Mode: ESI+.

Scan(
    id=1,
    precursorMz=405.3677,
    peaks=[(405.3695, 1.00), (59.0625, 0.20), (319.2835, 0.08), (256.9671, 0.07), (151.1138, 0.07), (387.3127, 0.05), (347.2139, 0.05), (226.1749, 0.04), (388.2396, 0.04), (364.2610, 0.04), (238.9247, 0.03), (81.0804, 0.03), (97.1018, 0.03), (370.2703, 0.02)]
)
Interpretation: Composition C22H49N2O4+; not identified further. This ion alone may not settle the call. RT 168 s.

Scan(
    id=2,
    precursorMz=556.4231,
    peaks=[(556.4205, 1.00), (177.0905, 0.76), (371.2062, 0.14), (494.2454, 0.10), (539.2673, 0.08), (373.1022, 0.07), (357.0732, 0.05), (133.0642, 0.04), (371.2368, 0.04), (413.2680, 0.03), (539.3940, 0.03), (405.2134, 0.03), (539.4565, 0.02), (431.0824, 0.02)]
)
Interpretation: Ranked ion formulas (unconfirmed): C31H58NO7+ (42% of fragment height). RT 220 s.

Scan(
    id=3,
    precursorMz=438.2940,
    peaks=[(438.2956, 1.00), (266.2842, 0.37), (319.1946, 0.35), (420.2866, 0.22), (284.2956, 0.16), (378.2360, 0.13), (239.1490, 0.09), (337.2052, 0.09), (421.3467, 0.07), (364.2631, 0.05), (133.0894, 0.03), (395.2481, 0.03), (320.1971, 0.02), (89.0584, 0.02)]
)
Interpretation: Ranked ion formulas (unconfirmed): C23H40N3O5+ (73% of fragment height). RT 119 s.

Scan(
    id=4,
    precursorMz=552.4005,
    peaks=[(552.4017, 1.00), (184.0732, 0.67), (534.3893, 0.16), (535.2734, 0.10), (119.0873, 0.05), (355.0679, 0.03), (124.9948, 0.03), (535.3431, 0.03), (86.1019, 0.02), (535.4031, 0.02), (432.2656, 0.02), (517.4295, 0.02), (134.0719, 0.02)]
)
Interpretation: Precursor loses H2O to 534.3893. C28H59NO7P+; most likely C28H58NO7P as [M+H]+. No structure assigned. Likely class: Glycerophospholipids. RT 186 s.

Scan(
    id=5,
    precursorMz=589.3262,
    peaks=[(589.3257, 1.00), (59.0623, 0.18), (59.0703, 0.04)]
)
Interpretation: Ion formula probably C35H45N2O6+. This ion alone may not settle the call. RT 217 s.

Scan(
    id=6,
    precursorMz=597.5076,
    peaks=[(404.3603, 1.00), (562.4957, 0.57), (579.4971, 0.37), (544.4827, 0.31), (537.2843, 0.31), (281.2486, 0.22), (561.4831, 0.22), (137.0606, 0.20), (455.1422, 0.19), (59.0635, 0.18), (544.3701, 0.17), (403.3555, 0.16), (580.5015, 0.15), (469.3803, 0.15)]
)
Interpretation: Precursor loses H2O to 579.4971. Composition C36H69O6+; not identified further. This ion alone may not settle the call. RT 171 s.

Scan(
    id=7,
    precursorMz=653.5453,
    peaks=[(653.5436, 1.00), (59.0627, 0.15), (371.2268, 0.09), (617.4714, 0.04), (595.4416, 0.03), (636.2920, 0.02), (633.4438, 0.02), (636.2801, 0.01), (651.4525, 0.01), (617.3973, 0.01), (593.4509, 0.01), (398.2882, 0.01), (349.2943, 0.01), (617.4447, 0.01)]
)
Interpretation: Composition C38H73N2O6+; not identified further. This ion alone may not settle the call. RT 151 s.

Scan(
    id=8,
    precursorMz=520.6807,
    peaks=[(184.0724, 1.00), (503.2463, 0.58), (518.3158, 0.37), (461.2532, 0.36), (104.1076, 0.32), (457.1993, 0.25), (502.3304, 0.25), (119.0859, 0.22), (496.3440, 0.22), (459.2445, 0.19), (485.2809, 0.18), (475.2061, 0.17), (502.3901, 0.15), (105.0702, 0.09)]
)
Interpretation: By mass alone: 119.0859 C9H11+, 105.0702 C8H9+, 104.1076 C5H14NO+. Possible markers: 104.1076 (choline). RT 106 s.

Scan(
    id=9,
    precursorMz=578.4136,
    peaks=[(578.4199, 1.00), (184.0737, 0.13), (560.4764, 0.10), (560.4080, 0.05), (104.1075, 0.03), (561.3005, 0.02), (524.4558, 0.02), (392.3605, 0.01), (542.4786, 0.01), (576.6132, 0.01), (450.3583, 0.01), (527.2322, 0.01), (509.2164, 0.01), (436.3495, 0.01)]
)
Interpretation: C30H61NO7P+; most likely C30H60NO7P as [M+H]+. No structure assigned. RT 204 s.

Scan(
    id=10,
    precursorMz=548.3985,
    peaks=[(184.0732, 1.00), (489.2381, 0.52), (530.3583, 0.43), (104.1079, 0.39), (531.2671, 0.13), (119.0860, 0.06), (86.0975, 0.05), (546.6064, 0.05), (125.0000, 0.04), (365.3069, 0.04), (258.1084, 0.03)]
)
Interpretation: By mass alone: 119.0860 C9H11+, 104.1079 C5H14NO+. Possible markers: 104.1079 (choline). RT 115 s.

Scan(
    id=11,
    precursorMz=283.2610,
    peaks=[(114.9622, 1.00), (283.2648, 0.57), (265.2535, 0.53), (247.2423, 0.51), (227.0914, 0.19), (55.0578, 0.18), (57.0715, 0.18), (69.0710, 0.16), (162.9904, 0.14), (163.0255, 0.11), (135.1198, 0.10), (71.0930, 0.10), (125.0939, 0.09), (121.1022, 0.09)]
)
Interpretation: Ion formula probably C18H35O2+. This scan alone may not settle the call. RT 185 s.

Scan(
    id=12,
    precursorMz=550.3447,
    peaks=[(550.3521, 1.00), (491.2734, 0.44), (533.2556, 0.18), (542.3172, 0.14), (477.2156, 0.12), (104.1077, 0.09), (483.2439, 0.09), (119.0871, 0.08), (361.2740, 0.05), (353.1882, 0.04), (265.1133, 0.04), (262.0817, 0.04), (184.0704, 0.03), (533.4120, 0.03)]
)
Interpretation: Precursor loses C3H9N to 491.2734. By mass alone: 104.1077 C5H14NO+. Possible markers: 104.1077 (choline). RT 79 s.

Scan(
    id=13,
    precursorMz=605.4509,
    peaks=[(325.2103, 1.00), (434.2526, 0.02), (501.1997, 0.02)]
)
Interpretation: Ranked ion formulas (unconfirmed): C35H61N2O6+ (69% of fragment height). RT 118 s.

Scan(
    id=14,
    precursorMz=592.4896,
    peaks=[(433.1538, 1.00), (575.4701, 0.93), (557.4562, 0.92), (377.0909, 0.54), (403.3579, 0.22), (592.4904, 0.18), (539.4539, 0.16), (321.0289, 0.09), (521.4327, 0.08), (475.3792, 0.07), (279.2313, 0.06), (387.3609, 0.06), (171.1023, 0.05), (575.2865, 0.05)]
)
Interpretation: Precursor loses H2O + NH3 to 557.4562. C36H66NO5+; most likely C36H62O5 as [M+NH4]+. No structure assigned. RT 171 s.

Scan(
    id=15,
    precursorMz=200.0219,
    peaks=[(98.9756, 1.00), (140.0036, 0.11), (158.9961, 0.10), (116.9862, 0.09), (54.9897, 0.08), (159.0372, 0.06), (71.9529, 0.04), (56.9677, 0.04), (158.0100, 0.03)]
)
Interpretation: Likely calcium adduct ion: CaC6H10NO4+. RT 183 s.

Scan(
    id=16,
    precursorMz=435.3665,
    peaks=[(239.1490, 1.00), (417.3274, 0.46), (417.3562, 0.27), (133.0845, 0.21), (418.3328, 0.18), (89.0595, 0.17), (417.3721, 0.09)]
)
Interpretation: Precursor loses H2O to 417.3562. By mass alone: 89.0595 C4H9O2+. Possible markers: 89.0595 (polyethylene glycol unit). RT 155 s.

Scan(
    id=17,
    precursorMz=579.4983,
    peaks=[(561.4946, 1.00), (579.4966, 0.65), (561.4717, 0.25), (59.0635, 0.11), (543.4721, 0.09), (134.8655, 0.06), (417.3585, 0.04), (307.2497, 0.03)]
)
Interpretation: Ion formula probably C36H67O5+. This scan alone may not settle the call. RT 217 s.

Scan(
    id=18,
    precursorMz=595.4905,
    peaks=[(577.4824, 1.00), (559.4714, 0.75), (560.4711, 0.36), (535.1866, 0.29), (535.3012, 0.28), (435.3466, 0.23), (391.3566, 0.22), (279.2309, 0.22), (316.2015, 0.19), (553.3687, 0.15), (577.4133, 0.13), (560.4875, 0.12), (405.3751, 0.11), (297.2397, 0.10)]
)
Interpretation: Precursor loses H2O to 577.4824, 2 H2O to 559.4714. Ion formula probably C36H67O6+. RT 135 s.

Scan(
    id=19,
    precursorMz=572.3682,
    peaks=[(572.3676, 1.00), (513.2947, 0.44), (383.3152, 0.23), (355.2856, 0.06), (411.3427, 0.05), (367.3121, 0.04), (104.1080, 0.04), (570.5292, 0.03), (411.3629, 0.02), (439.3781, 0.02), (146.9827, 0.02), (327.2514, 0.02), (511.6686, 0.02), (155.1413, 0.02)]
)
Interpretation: Precursor loses C3H9N to 513.2947. C28H56NNaO7P+; most likely C28H56NO7P as [M+Na]+. No structure assigned. This scan alone may not settle the call. RT 153 s.

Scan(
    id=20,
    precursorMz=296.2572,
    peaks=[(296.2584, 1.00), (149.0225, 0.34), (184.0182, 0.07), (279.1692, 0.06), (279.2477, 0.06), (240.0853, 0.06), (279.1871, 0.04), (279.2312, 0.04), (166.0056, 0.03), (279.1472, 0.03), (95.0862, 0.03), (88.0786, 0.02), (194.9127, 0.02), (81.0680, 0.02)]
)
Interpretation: Precursor loses NH3 to 279.2312. Ion formula probably C18H34NO2+. This spectrum alone may not be enough to confirm it. RT 89 s.

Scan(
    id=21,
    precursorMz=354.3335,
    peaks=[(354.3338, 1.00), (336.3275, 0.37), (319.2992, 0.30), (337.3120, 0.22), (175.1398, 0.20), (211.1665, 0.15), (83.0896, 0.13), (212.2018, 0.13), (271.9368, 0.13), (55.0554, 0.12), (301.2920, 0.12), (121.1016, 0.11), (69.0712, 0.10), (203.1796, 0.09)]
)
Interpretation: By mass alone: 121.1016 C9H13+, 55.0554 C4H7+. RT 157 s.

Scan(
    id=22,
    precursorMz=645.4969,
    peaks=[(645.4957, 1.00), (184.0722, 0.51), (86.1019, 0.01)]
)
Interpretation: Probably SM 30:2;O2, C35H69N2O6P, as [M+H]+. RT 223 s.

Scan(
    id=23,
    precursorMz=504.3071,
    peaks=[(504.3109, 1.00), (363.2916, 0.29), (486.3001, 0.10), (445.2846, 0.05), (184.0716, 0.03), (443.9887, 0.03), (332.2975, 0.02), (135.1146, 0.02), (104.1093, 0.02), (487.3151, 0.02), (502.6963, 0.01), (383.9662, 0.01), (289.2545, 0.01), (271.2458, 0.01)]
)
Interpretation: Ion formula probably C25H47NO7P+. This scan alone may not settle the call. RT 97 s.

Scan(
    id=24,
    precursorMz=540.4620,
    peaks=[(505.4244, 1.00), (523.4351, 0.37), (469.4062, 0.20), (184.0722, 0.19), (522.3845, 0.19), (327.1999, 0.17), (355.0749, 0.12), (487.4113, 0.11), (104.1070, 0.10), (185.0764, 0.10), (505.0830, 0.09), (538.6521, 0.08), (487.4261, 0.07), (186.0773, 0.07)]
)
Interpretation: Precursor loses NH3 to 523.4351, H2O + NH3 to 505.4244. Ion formula probably C32H62NO5+. RT 169 s.

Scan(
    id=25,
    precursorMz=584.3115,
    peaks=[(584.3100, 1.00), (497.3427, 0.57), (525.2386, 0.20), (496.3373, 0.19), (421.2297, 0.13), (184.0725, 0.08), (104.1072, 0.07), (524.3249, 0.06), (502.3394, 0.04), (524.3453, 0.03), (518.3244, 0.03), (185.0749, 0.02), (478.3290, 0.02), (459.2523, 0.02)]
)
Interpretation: Precursor loses C3H9N to 525.2386. By mass alone: 104.1072 C5H14NO+. RT 92 s.

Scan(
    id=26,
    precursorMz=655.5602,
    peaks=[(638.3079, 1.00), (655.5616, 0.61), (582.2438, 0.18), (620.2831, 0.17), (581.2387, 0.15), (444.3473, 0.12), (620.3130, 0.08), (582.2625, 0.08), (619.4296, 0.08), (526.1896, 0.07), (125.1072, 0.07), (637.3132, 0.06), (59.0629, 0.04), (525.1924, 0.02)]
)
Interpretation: Composition C38H75N2O6+; not identified further. This ion alone may not settle the call. Much of the strong signal is not assigned to this ion. RT 180 s.

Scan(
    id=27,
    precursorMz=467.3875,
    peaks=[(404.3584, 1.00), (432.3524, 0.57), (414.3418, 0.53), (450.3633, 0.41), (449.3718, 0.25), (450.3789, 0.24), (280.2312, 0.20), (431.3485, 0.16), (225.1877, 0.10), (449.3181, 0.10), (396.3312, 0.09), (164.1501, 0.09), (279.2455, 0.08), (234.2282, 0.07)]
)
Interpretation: Precursor loses NH3 to 450.3633, H2O + NH3 to 432.3524. RT 127 s.

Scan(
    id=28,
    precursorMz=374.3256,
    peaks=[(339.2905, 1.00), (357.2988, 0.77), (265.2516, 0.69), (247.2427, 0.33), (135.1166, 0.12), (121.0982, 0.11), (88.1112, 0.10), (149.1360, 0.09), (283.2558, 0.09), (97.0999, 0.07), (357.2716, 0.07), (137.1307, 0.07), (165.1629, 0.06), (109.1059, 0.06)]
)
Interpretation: Precursor loses NH3 to 357.2988, H2O + NH3 to 339.2905. Probably MG 18:1, C21H40O4, as [M+NH4]+. RT 178 s.

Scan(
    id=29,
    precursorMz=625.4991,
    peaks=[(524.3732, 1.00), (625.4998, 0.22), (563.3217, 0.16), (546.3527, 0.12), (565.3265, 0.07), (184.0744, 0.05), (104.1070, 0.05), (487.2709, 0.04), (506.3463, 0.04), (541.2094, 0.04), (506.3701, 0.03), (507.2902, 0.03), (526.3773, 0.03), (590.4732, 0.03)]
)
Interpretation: Composition C32H69N2O9+; not identified further. This ion alone may not settle the call. Much of the strong signal is not assigned to this ion. RT 143 s.

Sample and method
Study design: Human vitreous was collected during surgery from patients with different eye diseases and profiled for amino acids and lipids. The design compares diagnosis groups: epiretinal membrane, proliferative diabetic retinopathy and retinal detachment. No treatments were applied.
Method: positive mode
Run type: pooled QC
Title: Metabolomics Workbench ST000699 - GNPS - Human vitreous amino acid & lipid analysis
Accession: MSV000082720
